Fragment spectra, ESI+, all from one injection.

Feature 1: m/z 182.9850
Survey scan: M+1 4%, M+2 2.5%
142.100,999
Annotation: Reads as inorganic or metal-containing ion. A better scan would help confirm this. Eluted at 439 s. Collision energy 35.

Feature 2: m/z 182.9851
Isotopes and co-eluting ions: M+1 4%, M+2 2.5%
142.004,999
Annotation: Reads as inorganic or metal-containing ion. A better scan would help confirm this. Eluted at 440 s. Collision energy 35.

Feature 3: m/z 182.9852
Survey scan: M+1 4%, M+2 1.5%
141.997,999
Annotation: Reads as inorganic or metal-containing ion. A better scan would help confirm this. Eluted at 442 s. Collision energy 35.

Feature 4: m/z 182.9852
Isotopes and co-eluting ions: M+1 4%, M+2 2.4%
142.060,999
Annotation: Reads as inorganic or metal-containing ion. A better scan would help confirm this. Eluted at 444 s. Collision energy 35.

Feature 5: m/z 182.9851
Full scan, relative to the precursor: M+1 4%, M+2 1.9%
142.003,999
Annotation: Reads as inorganic or metal-containing ion. A better scan would help confirm this. Eluted at 446 s. Collision energy 35.

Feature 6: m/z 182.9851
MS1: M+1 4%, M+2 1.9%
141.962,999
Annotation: Reads as inorganic or metal-containing ion. A better scan would help confirm this. Eluted at 448 s. Collision energy 35.

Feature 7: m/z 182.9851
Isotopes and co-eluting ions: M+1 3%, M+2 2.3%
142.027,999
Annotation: Reads as inorganic or metal-containing ion. A better scan would help confirm this. Eluted at 449 s. Collision energy 35.

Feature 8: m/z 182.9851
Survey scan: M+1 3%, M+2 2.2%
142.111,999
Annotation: Reads as inorganic or metal-containing ion. A better scan would help confirm this. Eluted at 451 s. Collision energy 35.

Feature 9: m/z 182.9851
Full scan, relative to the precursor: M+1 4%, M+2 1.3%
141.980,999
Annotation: Reads as inorganic or metal-containing ion. A better scan would help confirm this. Eluted at 453 s. Collision energy 35.

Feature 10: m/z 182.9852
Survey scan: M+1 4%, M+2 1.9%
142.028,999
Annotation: Reads as inorganic or metal-containing ion. A better scan would help confirm this. Eluted at 457 s. Collision energy 35.

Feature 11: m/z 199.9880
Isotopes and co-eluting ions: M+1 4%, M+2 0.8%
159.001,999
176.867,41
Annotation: Reads as inorganic or metal-containing ion. A better scan would help confirm this. Eluted at 464 s. Collision energy 35.

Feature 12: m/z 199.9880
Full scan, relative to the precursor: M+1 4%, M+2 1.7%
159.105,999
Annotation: Reads as inorganic or metal-containing ion. A better scan would help confirm this. Eluted at 465 s. Collision energy 35.

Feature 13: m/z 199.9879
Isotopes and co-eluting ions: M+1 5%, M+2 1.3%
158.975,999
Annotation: Reads as inorganic or metal-containing ion. A better scan would help confirm this. Eluted at 467 s. Collision energy 35.

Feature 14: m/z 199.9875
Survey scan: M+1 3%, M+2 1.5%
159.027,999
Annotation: Reads as inorganic or metal-containing ion. A better scan would help confirm this. Eluted at 469 s. Collision energy 35.

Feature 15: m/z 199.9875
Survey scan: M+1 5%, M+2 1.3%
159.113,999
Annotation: Reads as inorganic or metal-containing ion. A better scan would help confirm this. Eluted at 470 s. Collision energy 35.

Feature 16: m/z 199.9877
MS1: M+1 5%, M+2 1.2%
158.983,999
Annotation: Reads as inorganic or metal-containing ion. Eluted at 472 s. Collision energy 35.

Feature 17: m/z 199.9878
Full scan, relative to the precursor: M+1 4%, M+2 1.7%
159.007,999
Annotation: Reads as inorganic or metal-containing ion. A better scan would help confirm this. Eluted at 474 s. Collision energy 35.

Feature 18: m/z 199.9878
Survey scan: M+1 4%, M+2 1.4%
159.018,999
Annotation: Reads as inorganic or metal-containing ion. A better scan would help confirm this. Eluted at 475 s. Collision energy 35.

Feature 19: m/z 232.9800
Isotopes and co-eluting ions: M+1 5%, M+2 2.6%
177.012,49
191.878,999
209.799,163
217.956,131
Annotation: Reads as inorganic or metal-containing ion. Eluted at 476 s. Collision energy 35.

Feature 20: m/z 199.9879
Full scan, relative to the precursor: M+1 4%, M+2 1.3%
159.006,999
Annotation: Reads as inorganic or metal-containing ion. A better scan would help confirm this. Eluted at 477 s. Collision energy 35.

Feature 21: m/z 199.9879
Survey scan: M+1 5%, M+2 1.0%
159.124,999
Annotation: Reads as inorganic or metal-containing ion. A better scan would help confirm this. Eluted at 479 s. Collision energy 35.

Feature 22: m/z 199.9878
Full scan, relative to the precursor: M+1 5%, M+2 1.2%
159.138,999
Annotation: Reads as inorganic or metal-containing ion. A better scan would help confirm this. Eluted at 481 s. Collision energy 35.

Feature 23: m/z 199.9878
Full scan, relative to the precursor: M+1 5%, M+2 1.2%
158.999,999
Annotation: Reads as inorganic or metal-containing ion. A better scan would help confirm this. Eluted at 482 s. Collision energy 35.

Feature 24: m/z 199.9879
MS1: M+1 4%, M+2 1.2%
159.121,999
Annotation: Reads as inorganic or metal-containing ion. A better scan would help confirm this. Eluted at 484 s. Collision energy 35.

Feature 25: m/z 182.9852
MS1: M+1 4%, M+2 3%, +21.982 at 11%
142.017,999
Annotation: Reads as inorganic or metal-containing ion. A better scan would help confirm this. Eluted at 517 s. Collision energy 35.

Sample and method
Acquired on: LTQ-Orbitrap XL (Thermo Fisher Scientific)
Sample: a blank or control run
Study: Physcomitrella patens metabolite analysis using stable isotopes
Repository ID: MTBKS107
